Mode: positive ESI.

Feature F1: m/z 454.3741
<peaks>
85.1014 19% <C6H13+>
87.0443 3%
89.0599 100% <C4H9O2+>
97.1014 3%
99.1170 3%
117.0910 3%
133.0861 58% <C6H13O3+>
155.1794 2%
177.1123 17% <C8H17O4+>
195.1230 3%
239.1493 2%
243.2320 6% <C15H31O2+>
283.1752 20% <C12H27O7+ (loss of C11H25N)>
287.2574 3%
405.2641 2%
437.3477 17% <C23H49O7+ (loss of NH3)>
</peaks>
[M+NH4]+ of C23H48O7; a weak lead is CCCCCCCCCCCOCCOCCOCCOCCOCCOCCO or something close to it. Estimated probability 0.66. RT = 10.6 min.
Possible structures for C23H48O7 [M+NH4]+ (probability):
- CCCCCCCCCCCOCCOCCOCCOCCOCCOCCO 0.66
- not listed 0.34

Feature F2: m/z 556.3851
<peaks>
109.1014 17% <C8H13+>
113.0598 22% <C6H9O2+>
121.1013 14%
123.1170 35%
149.0964 16% <C10H13O+>
151.1120 49%
191.1433 21% <C13H19O+>
251.2009 30% <C16H27O2+>
259.1693 13% <C17H23O2+>
279.1955 14% <C17H27O3+>
311.2215 31% <C18H31O4+>
319.2272 19% <C20H31O3+>
351.2538 17% <C21H35O4+>
379.2482 13% <C22H35O5+ (loss of C8H19NO3)>
383.2952 19%
401.3053 21%
411.2899 40% <C27H39O3+ (loss of C3H15NO5)>
429.3004 85% <C27H41O4+ (loss of C3H13NO4)>
439.2847 24% <C28H39O4+ (loss of C2H15NO4)>
447.3082 28%
457.2953 100% <C28H41O5+ (loss of C2H13NO3)>
461.3268 41% <C28H45O5+ (loss of C2H9NO3)>
471.3105 16% <C29H43O5+ (loss of CH11NO3)>
475.3058 57% <C28H43O6+ (loss of C2H11NO2)>
479.3375 25% <C28H47O6+ (loss of C2H7NO2)>
489.3215 78% <C29H45O6+ (loss of CH9NO2)>
507.3323 61% <C29H47O7+ (loss of CH7NO)>
539.3627 15%
</peaks>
Tentative composition C30H54NO8+. Estimated probability 0.54. RT = 10.7 min

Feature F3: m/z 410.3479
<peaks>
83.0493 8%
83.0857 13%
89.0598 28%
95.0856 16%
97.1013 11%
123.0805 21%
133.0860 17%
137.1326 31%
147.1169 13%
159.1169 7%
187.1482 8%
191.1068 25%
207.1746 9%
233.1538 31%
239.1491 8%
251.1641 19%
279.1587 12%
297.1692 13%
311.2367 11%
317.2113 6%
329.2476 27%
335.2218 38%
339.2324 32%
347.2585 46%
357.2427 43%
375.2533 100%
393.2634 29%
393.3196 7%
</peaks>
The ion is C21H48NO6+. This scan alone may not settle the call. Much of the strong signal is not assigned to this ion. RT = 10.7 min

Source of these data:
Source given for the study: environmental samples
Mass spectrometer: Q Exactive
Study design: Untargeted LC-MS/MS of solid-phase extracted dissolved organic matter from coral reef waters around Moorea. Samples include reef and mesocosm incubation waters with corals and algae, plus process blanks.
Setting: coral reef, Moorea
Material: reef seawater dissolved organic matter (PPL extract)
Extract: solid-phase extraction (PPL)
Project: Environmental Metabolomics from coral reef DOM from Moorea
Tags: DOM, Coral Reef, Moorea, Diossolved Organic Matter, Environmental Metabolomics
